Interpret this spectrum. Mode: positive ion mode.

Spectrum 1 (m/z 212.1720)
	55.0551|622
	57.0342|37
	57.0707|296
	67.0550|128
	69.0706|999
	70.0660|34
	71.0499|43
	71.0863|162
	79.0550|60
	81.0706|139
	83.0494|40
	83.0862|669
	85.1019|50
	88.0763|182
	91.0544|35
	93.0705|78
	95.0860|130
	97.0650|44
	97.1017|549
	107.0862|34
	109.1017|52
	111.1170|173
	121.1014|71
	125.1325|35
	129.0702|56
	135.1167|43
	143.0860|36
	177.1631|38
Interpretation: Low-mass fragments fit 88.0763 C4H10NO+. Observed at 0.1 min.

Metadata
Species: Mus musculus
Instrument: Q Exactive Plus
Study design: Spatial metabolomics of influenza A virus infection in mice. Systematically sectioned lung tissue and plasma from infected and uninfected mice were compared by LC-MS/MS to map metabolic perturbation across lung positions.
Run details: latitude and longitude as deposited: 35.19 N, 97.44 W; material: lung tissue; method: C8 reverse phase, positive polarity, ddMS2, Q Exactive Plus; treatment: uninfected control; extract: methanol-water then dichloromethane-methanol; health: healthy
Title: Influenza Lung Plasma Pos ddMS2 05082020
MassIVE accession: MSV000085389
